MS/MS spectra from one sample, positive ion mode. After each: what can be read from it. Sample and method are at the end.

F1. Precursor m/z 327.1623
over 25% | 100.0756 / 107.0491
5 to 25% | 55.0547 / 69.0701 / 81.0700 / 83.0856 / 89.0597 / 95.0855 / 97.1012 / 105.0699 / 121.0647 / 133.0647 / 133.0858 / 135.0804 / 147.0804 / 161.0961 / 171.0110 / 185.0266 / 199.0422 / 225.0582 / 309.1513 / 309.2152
Precursor loses H2O to 309.1513. Ion formula probably C17H27O4S+. Eluted at 258 s.

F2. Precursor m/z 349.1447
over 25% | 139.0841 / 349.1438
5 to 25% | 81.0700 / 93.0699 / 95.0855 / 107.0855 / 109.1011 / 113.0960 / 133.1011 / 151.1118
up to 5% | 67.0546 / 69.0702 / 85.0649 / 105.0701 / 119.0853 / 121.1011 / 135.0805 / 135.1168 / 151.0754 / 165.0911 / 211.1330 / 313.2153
Ion formula probably C17H26NaO4S+. Another ion of the same compound would help confirm this. Eluted at 258 s.

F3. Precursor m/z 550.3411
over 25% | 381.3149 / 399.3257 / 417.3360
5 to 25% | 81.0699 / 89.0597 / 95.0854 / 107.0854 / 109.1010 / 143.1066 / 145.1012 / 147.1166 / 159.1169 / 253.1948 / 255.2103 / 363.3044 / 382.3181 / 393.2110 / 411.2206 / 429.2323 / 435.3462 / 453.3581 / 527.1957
Assigned ions: 253.1948 C19H25+, 143.1066 C8H15O2+, 109.1010 C8H13+. The ion is C27H52NO8S+. Eluted at 259 s.

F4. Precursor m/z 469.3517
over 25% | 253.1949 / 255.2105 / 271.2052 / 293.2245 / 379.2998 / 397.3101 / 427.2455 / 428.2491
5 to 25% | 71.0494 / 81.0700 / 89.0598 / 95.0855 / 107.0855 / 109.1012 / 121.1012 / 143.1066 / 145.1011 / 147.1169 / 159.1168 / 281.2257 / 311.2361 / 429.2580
Low-mass fragments fit 109.1012 C8H13+, 95.0855 C7H11+, 81.0700 C6H9+. Eluted at 259 s.

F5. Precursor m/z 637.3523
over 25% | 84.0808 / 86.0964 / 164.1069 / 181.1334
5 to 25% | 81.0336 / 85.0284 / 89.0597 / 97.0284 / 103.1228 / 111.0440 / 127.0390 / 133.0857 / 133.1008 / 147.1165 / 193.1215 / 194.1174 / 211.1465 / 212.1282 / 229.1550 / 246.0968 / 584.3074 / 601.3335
Low-mass fragments fit 164.1069 C10H14NO+, 86.0964 C5H12N+, 84.0808 C5H10N+. Often a marker: 86.0964 (leucine or isoleucine immonium), 84.0808 (lysine or pipecolate immonium); isomers are possible. Candidate ion formulas, none certain: C29H53N2O13+ (score 0.10, explains 100%). Eluted at 259 s.

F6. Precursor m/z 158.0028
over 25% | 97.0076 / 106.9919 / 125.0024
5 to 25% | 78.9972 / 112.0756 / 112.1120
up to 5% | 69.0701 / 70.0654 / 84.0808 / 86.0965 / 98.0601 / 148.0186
No confident match or formula. Eluted at 259 s.

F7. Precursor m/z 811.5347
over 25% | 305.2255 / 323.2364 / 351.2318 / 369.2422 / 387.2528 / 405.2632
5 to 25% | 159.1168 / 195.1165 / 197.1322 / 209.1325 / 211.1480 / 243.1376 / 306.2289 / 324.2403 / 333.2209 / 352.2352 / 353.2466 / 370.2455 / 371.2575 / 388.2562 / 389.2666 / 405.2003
Low-mass fragments fit 159.1168 C12H15+. Eluted at 260 s.

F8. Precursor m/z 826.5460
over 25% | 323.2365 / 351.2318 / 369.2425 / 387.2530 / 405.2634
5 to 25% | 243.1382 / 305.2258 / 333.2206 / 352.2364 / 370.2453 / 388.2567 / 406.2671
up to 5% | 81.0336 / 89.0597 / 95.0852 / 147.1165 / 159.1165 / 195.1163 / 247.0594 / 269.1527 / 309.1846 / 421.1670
[2M+NH4]+ of C24H36O5; a weak lead is 3a-7,12-diketo-cholanic-acid, CC(CCC(=O)O)C1CCC2C3C(=O)CC4CC(O)CCC4(C)C3CC(=O)C12C or something close to it. Another ion of the same compound would help confirm this. Eluted at 261 s.

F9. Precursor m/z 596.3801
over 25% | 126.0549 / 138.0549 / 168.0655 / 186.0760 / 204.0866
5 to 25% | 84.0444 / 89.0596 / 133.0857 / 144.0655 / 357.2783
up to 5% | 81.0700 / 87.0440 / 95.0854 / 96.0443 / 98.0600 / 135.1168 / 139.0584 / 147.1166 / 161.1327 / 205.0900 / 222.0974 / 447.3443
Peaks explained: 204.0866 C8H14NO5+, 186.0760 C8H12NO4+, 168.0655 C8H10NO3+, 144.0655 C6H10NO3+, 138.0549 C7H8NO2+, 126.0549 C6H8NO2+. [M+H]+ of C32H53NO9; a weak lead is CC(=O)NC1C(OC2CC3C4CCC(C(C)CCC(=O)O)C4(C)CCC3C3(C)CCC(O)CC23)OC(CO)C(O)C1O or something close to it. Eluted at 262 s.
Structure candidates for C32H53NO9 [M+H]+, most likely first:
CC(=O)NC1C(OC2CC3C4CCC(C(C)CCC(=O)O)C4(C)CCC3C3(C)CCC(O)CC23)OC(CO)C(O)C1O: 11%
CC(=O)NC1C(OC2CCC3(C)C(C2)CC(O)C2C3CCC3(C)C(C(C)CCC(=O)O)CCC23)OC(CO)C(O)C1O: 8%
CC(=O)NC1C(OC2CC3CC(O)CCC3(C)C3CCC4(C)C(C(C)CCC(=O)O)CCC4C23)OC(CO)C(O)C1O: 5%
CC(=O)NC1C(OC2CCC3(C)C(CCC4C3CC(O)C3(C)C(C(C)CCC(=O)O)CCC43)C2)OC(CO)C(O)C1O: 5%
CC(=O)NC1C(OC2CCC3(C)C(C2)C(O)CC2C4CCC(C(C)CCC(=O)O)C4(C)CCC23)OC(CO)C(O)C1O: 4%
none of these: 67%

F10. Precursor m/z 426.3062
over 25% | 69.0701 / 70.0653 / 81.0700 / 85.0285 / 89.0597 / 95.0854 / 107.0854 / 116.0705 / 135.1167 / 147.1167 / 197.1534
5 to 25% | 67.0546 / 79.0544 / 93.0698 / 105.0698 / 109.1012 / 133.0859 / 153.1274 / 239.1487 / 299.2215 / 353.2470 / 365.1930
Low-mass fragments fit 147.1167 C11H15+, 89.0597 C4H9O2+, 85.0285 C4H5O2+. Often a marker: 89.0597 (polyethylene glycol unit); isomers are possible. Candidate ion formulas, none certain: C20H44NO8+ (score 0.50, explains 96%). Eluted at 264 s.

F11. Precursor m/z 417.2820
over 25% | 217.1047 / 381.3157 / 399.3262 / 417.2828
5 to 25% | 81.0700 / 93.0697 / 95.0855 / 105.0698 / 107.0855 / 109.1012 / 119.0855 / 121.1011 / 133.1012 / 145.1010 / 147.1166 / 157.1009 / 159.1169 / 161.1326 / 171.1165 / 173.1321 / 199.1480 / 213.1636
Low-mass fragments fit 109.1012 C8H13+, 95.0855 C7H11+, 81.0700 C6H9+. Eluted at 265 s.

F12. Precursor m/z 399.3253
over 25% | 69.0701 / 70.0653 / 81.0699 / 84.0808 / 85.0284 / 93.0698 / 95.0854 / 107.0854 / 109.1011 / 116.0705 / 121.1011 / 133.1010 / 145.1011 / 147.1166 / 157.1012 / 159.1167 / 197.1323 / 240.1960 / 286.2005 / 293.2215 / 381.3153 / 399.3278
Precursor loses H2O to 381.3153. Low-mass fragments fit 116.0705 C5H10NO2+, 85.0284 C4H5O2+, 81.0699 C6H9+. Eluted at 265 s.

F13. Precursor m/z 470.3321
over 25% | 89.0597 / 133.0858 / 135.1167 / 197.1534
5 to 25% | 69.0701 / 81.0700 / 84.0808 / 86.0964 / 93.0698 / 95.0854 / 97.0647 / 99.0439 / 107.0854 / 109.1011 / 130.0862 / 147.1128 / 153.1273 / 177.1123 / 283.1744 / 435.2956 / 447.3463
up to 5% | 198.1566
Precursor loses H2O + NH3 to 435.2956. Ion formula probably C22H48NO9+. A better scan would help confirm this. Eluted at 267 s.
Structure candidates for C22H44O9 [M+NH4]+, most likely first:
CCCCCC(=O)OCCOCCOCCOCCOCCOCCOCCOCC: 33%
none of these: 67%

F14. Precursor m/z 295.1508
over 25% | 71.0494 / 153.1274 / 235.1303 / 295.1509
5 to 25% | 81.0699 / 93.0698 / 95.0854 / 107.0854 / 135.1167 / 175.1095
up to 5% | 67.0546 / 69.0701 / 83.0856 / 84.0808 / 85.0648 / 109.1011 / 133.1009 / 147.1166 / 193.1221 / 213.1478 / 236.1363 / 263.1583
Precursor loses C2H4O2 to 235.1303. C14H24NaO5+; most likely C14H24O5 as [M+Na]+. No structure assigned. A better scan would help confirm this. Eluted at 268 s.

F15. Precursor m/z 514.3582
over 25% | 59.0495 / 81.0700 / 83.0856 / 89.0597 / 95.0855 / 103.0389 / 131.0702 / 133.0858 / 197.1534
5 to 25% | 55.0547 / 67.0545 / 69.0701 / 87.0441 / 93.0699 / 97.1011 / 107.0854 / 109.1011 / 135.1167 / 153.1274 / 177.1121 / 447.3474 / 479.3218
Precursor loses H2O + NH3 to 479.3218. C24H52NO10+; most likely C24H48O10 as [M+NH4]+. No structure assigned. A better scan would help confirm this. Eluted at 269 s.
Structure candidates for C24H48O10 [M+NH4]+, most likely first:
CCCCCC(=O)OCCOCCOCCOCCOCCOCCOCCOCCOCC: 24%
none of these: 76%

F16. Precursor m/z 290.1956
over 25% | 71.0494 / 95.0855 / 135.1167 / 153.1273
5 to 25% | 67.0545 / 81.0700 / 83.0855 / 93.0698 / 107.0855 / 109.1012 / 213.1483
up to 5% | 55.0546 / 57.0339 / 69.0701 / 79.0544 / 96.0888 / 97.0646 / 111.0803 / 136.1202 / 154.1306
Peaks explained: 153.1273 C10H17O+, 95.0855 C7H11+, 71.0494 C4H7O+. C14H28NO5+; most likely C14H24O5 as [M+NH4]+. No structure assigned. Eluted at 270 s.

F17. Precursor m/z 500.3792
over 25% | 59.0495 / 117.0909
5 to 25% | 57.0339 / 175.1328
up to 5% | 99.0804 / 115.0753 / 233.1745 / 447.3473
[M+NH4]+ of C24H50O9, probably PPG (8), CC(O)COC(C)COC(C)COC(C)COC(C)COC(C)COC(C)COC(C)CO. Eluted at 270 s.
Structure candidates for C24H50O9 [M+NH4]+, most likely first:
PPG (8), CC(O)COC(C)COC(C)COC(C)COC(C)COC(C)COC(C)COC(C)CO: 72%
CC(O)COC(C)COC(C)COC(C)COCC(C)OCC(C)OCC(C)OCC(C)O: 6%
none of these: 22%

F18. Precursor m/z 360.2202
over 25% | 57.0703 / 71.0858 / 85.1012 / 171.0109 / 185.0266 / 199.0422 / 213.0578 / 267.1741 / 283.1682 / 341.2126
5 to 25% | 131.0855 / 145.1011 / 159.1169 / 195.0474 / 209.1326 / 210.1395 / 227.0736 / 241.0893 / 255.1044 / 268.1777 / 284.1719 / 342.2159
C18H34NO4S+; most likely C18H30O4S as [M+NH4]+. No structure assigned. A better scan would help confirm this. Eluted at 271 s.

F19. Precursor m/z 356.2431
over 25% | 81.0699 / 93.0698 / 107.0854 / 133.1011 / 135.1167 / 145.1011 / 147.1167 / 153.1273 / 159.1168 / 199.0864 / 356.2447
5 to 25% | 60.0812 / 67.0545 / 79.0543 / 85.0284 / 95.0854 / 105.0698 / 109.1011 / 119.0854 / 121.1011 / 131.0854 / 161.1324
The ion is C19H34NO5+. A better scan would help confirm this. Eluted at 272 s.

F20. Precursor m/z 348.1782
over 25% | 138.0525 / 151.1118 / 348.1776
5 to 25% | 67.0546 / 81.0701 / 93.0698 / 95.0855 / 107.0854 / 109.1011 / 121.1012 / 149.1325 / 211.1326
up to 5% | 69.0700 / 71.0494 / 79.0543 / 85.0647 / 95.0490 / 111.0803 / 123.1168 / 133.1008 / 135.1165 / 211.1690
Low-mass fragments fit 151.1118 C10H15O+, 109.1011 C8H13+, 95.0855 C7H11+. Eluted at 273 s.

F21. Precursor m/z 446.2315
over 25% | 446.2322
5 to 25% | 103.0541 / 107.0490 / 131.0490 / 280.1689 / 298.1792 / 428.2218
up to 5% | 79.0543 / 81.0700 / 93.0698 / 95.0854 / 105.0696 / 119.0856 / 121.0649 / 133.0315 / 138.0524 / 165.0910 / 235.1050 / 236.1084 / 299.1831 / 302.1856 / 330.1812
Precursor loses H2O to 428.2218. Candidate ion formulas, none certain: C20H36N3O6S+ (score 0.73, explains 100%). Top candidate: [M+H]+ of C20H35N3O6S. If C20H36N3O6S+: fragment formulas: 131.0490 C9H7O+, 107.0490 C7H7O+, 103.0541 C8H7+. Eluted at 273 s.

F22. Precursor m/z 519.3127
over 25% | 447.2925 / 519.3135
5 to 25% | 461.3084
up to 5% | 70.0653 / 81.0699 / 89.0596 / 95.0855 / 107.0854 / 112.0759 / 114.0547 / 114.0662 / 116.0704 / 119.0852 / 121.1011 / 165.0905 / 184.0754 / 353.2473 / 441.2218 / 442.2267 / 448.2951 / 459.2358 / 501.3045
C24H48NaO10+; most likely C24H48O10 as [M+Na]+. No structure assigned. A better scan would help confirm this. Eluted at 273 s.
Structure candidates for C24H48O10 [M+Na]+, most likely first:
CCCCCCCOCCOCCOCCOCCOCCOCCOCCOCCC(=O)O: 22%
CCCCCCCCCCCC(=O)OCC(O)COCC(O)COCC(O)COCC(O)CO: 4%
CCCCCCC(OCC(O)CO)C(O)C(O)C(CCCCCCCC(=O)O)OCC(O)CO: 3%
none of these: 71%

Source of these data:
Species: Homo sapiens
Instrument: Q Exactive
Study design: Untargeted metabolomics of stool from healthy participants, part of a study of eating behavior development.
Clinical group: healthy
Method: C18 RP-UHPLC, Q Exactive, positive mode
Extract: ethanol-water (9:1)
Material: stool
Project: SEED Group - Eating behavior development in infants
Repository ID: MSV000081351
